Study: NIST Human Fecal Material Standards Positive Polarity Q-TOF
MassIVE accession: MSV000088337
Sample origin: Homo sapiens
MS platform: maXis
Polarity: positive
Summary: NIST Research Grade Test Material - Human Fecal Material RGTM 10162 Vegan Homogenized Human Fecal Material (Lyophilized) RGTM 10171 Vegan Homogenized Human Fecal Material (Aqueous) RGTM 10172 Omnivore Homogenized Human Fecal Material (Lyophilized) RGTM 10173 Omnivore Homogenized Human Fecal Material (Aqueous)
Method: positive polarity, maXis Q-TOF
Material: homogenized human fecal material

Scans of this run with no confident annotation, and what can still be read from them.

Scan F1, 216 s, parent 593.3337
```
(593.3336,411) precursor;
(591.3178,88);
(470.2630,120) C26H36N3O5+;
(469.2560,210) C28H37O6+;
(468.2496,251) C26H34N3O5+;
(467.2400,37);
(466.2345,43);
(345.1772,246);
(344.1732,999);
(343.1661,904) C19H23N2O4+
```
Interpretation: C33H45N4O6+; most likely C33H44N4O6 as [M+H]+. No structure assigned. (p = 0.88).
Ranked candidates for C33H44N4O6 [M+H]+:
  CCC1=C(C)C(=O)NC1CC1=NC(=Cc2[nH]c(CC3NC(=O)C(CC)C3C)c(C)c2CCC(=O)O)C(CCC(=O)O)=C1C (in silico), p=12%
  CCC=C(C)C(Cc1[nH]c(C=C2N=C(CC3NC(=O)C(C)=C3CC)C(C)=C2CCC(=O)O)c(CCC(=O)O)c1C)NC=O, p=4%
  other, p=84%

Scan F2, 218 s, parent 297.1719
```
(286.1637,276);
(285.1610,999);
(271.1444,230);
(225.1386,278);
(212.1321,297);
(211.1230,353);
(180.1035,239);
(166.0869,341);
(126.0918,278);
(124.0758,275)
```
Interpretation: Small ions: 126.0918 C7H12NO+, 124.0758 C7H10NO+. No formula scored well. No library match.

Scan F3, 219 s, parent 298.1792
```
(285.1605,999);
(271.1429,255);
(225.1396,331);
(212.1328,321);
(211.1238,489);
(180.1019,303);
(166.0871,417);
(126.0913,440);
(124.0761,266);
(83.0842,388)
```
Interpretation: Small ions: 124.0761 C7H10NO+. No formula scored well. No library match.

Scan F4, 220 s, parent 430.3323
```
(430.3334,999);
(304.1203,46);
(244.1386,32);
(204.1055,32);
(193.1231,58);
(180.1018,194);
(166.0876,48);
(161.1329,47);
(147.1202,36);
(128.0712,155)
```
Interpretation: Best ion formula, uncertain: C27H44NO3+.

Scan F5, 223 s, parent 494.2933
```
(494.2947,170) precursor;
(474.3592,25);
(416.3448,52);
(415.3410,323);
(414.3376,999) C27H44NO2+ loss of SO3;
(398.3385,24);
(397.3298,179);
(396.3272,527) C27H42NO+ loss of H2O4S;
(184.0735,40);
(180.1023,30)
```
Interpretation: C27H44NO5S+; most likely C27H43NO5S as [M+H]+. No structure assigned. (p = 0.81)

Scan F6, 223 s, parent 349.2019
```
(303.1956,588) C19H27O3+ loss of CH2O2;
(285.1857,929) C19H25O2+ loss of CH2O2 + H2O;
(257.1907,999) C18H25O+ loss of C2H4O4;
(239.1795,398) C18H23+;
(229.1978,197);
(222.1120,207);
(206.1207,200);
(180.1018,197);
(166.0878,659);
(164.1082,550)
```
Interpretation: C20H29O5+; most likely C20H28O5 as [M+H]+. No structure assigned. (p = 0.88).
Ranked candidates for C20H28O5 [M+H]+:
  Gibberellin A53, C=C1CC23CC1(O)CCC2C1(C)CCCC(C)(C(=O)O)C1C3C(=O)O, p=10%
  C=C1CC23CC1CCC2C1(CO)CCCC(C)(C(=O)O)C1C3C(=O)O, p=4%
  Gibberellin A14, C=C1CC23CC1CCC2C1(C)CCC(O)C(C)(C(=O)O)C1C3C(=O)O, p=3%
  other, p=83%

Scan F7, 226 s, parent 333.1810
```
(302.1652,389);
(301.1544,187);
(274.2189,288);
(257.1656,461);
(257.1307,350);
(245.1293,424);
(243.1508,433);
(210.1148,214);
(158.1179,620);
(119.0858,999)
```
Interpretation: Probably not a sample metabolite as such: calcium adduct ion, CaC14H31NO5+. (p = 0.55)

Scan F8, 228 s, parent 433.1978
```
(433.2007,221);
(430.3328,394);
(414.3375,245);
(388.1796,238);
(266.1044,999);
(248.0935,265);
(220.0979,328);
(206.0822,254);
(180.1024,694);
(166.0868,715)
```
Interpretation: Small ions: 166.0868 C9H12NO2+. No formula scored well. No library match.

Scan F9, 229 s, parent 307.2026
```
(247.1814,190) C15H23N2O+ loss of C2H4O2;
(183.1216,105);
(182.1182,999) C10H16NO2+;
(180.1027,237) C10H14NO2+;
(164.1076,155) C10H14NO+;
(136.1120,36);
(126.0910,76) C7H12NO+;
(123.0999,66);
(122.0964,738) C8H12N+;
(83.0849,44) C6H11+
```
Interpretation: Best ion formula, uncertain: C17H27N2O3+. (p = 0.51)

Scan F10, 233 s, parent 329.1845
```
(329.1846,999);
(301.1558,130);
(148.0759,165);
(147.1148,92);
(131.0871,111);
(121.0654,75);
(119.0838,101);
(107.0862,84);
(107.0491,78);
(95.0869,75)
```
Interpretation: Best ion formula, uncertain: C17H26N2NaO3+. This scan alone may not settle the call.

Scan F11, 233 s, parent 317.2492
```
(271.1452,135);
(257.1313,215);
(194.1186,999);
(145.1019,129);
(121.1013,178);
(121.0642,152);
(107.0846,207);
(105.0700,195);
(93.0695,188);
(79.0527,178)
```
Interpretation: Best ion formula, uncertain: C21H33O2+. Much of the strong signal is not assigned to this ion.

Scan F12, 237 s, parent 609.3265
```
(485.2471,35);
(484.2446,102);
(304.1743,81);
(303.1714,419) C17H23N2O3+;
(287.1403,41) C16H19N2O3+;
(182.0816,79) C9H12NO3+;
(181.1060,119);
(180.1025,999) C10H14NO2+;
(164.0714,40);
(124.0754,59) C7H10NO+
```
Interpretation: C33H45N4O7+; most likely C33H44N4O7 as [M+H]+. No structure assigned. (p = 0.87).
Ranked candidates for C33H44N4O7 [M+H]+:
  CCC1=C(C)C(Cc2[nH]c(Cc3[nH]c(CC4NC(=O)C(C)=C4CCO)c(C)c3CCC(=O)O)c(CCC(=O)O)c2C)NC1=O, p=30%
  CC=C1C(=O)NC(Cc2[nH]c(Cc3[nH]c(=CC4NC(=O)C(C)C4CC)c(=CO)c3CCC(=O)O)c(CCC(=O)O)c2C)C1C, p=4%
  CCC1C(=O)NC(Cc2[nH]c(Cc3[nH]c(C=C4NC(=O)C(C)C4CC)c(C)c3CCC(=O)O)c(CCC(=O)O)c2C)C1=CO, p=4%
  other, p=62%

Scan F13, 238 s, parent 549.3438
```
(549.3439,295) precursor;
(547.3286,50);
(426.2724,83);
(425.2669,207) C27H37O4+;
(424.2603,150);
(423.2516,25);
(302.1906,25);
(301.1879,214);
(300.1838,999) C18H24N2O2+•;
(299.1765,758) C18H23N2O2+
```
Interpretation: C32H45N4O4+; most likely C32H44N4O4 as [M+H]+. No structure assigned. This scan alone may not settle the call. (p = 0.86)

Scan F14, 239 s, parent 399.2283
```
(293.1874,91) C16H25N2O3+;
(275.1753,96) C16H23N2O2+;
(274.1447,190) C16H20NO3+;
(273.1317,133);
(272.1288,876) C16H18NO3+;
(169.1057,127);
(168.1027,999) C9H14NO2+;
(150.0917,183) C9H12NO+;
(108.0804,251) C7H10N+;
(107.0491,372) C7H7O+
```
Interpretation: C23H31N2O4+; most likely C23H30N2O4 as [M+H]+. No structure assigned. This scan alone may not settle the call. (p = 0.79)

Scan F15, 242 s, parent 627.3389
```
(591.3191,235) C33H43N4O6+ loss of 2 H2O;
(503.2567,257) C30H35N2O5+;
(502.2565,929);
(484.2455,451);
(467.2345,167);
(466.2337,509) C26H32N3O5+;
(378.1764,274);
(377.1720,999);
(301.1560,167) C17H21N2O3+;
(180.1028,405) C10H14NO2+
```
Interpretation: C33H47N4O8+; most likely C33H46N4O8 as [M+H]+. No structure assigned. (p = 0.76)

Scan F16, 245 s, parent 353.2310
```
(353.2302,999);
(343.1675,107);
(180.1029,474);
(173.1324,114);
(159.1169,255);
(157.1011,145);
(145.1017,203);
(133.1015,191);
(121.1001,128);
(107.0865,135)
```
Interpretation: Small ions: 173.1324 C13H17+, 159.1169 C12H15+, 157.1011 C12H13+, 145.1017 C11H13+, 133.1015 C10H13+. No formula scored well. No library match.

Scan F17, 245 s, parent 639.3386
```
(516.2350,49);
(470.2645,77) C26H36N3O5+;
(355.2639,60) C24H35O2+;
(348.1638,90);
(347.1606,414) C18H23N2O5+;
(307.1653,51) C16H23N2O4+;
(303.1708,64) C17H23N2O3+;
(301.1552,47) C17H21N2O3+;
(181.1057,119);
(180.1026,999) C10H14NO2+
```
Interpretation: C34H47N4O8+; most likely C34H46N4O8 as [M+H]+. No structure assigned. (p = 0.74)

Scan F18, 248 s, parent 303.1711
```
(303.1727,291) precursor;
(244.1534,180);
(243.1503,999) C15H19N2O+ loss of C2H4O2;
(230.1405,177) C14H18N2O+•;
(215.1193,142);
(180.1024,442) C10H14NO2+;
(166.0858,151) C9H12NO2+;
(148.0774,167);
(124.0760,149) C7H10NO+;
(122.0959,140) C8H12N+
```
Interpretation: [M+H]+ of C17H22N2O3; a weak lead is CCC1=C(C)C(=O)NC1=Cc1[nH]c(C)c(CCC(=O)O)c1C or something close to it. Class: Tetrapyrroles and derivatives. (p = 0.51).
Ranked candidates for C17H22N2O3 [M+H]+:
  CCC1=C(C)C(=O)NC1=Cc1[nH]c(C)c(CCC(=O)O)c1C, p=29%
  CCC1=C(CC)C(=Cc2[nH]cc(CCC(=O)O)c2C)NC1=O, p=5%
  CCC1=C(C)C(=O)NC1=Cc1cc(C)c(CCCC(=O)O)[nH]1, p=4%
  other, p=62%

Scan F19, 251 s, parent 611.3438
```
(305.1507,240) C16H21N2O4+;
(303.1711,113) C17H23N2O3+;
(301.1561,247);
(293.1864,277) C16H25N2O3+;
(287.1394,159) C16H19N2O3+;
(275.1756,176) C16H23N2O2+;
(181.1057,137);
(180.1027,999) C10H14NO2+;
(168.1023,348) C9H14NO2+;
(150.0916,138) C9H12NO+
```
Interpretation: C33H47N4O7+; most likely C33H46N4O7 as [M+H]+. No structure assigned. (p = 0.90)

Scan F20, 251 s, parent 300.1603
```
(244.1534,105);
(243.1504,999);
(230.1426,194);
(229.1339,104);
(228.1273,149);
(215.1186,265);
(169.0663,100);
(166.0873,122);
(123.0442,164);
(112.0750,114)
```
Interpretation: Small ions: 123.0442 C7H7O2+. No formula scored well. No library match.

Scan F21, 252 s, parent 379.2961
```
(361.2854,866) C22H37N2O2+ loss of H2O;
(345.2633,265);
(344.2596,999) C22H34NO2+ loss of H2O + NH3;
(273.1861,317);
(245.1912,473) C17H25O+;
(175.1131,277);
(175.0755,392) C11H11O2+;
(163.0765,370);
(151.0766,275);
(147.0811,467) C10H11O+
```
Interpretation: Best ion formula, uncertain: C22H39N2O3+. (p = 0.54)

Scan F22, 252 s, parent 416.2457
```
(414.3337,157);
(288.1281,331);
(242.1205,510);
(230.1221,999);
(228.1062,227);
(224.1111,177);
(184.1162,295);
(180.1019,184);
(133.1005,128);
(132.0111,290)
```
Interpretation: Small ions: 133.1005 C10H13+. No formula scored well. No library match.

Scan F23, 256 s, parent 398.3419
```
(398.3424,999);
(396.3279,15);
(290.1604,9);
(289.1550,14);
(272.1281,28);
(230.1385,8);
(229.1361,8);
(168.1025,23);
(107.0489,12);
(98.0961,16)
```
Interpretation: Best ion formula, uncertain: C27H44NO+. This scan alone may not settle the call.

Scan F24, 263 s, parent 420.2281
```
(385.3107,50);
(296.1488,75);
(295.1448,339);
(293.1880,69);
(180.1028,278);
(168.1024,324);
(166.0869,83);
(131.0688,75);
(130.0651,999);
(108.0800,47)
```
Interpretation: Small ions: 166.0869 C9H12NO2+, 130.0651 C9H8N+. Possible markers: 130.0651 (indole methylene). No formula scored well. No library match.

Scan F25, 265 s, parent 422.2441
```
(385.3120,38);
(296.1475,41);
(295.1456,274) C18H19N2O2+;
(293.1874,65);
(240.2335,130);
(180.1027,312) C10H14NO2+;
(168.1023,306) C9H14NO2+;
(166.0863,77) C9H12NO2+;
(131.0685,131);
(130.0652,999) C9H8N+
```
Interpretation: Best ion formula, uncertain: C25H32N3O3+. (p = 0.59)

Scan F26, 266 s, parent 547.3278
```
(547.3286,200) precursor;
(545.3407,37);
(424.2516,43);
(423.2472,295);
(422.2442,999) C25H32N3O3+;
(421.2351,113) C27H33O4+;
(420.2281,122) C25H30N3O3+;
(362.2229,63) C23H28N3O+;
(256.1530,54);
(255.1500,262) C16H19N2O+
```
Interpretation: C32H43N4O4+; most likely C32H42N4O4 as [M+H]+. No structure assigned. (p = 0.79)

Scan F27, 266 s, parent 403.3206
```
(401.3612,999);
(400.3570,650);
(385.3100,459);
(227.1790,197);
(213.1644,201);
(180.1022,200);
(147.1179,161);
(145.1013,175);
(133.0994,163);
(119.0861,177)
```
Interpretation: The ion is C26H43O3+. This scan alone may not settle the call. Much of the strong signal is not assigned to this ion.

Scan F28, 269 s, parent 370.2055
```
(355.2642,999);
(324.1981,221) C18H30NO2S+ loss of CH2O2;
(310.1840,369) C17H28NO2S+ loss of C2H4O2;
(213.1644,206) C16H21+;
(199.1491,227) C15H19+;
(159.1165,296) C12H15+;
(145.1019,244) C11H13+;
(133.1012,196) C10H13+;
(132.0112,797) C4H6NO2S+;
(119.0849,204) C9H11+
```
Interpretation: Best ion formula, uncertain: C19H32NO4S+. (p = 0.61)

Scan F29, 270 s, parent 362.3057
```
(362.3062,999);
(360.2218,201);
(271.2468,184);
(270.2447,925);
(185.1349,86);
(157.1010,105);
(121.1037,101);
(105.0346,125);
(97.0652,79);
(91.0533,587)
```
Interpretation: The ion is C23H40NO2+. This scan alone may not settle the call.

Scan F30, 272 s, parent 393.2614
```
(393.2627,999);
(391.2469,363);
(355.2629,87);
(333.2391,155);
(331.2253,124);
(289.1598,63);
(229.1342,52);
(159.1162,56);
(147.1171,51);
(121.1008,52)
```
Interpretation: Best ion formula, uncertain: C23H37O5+.
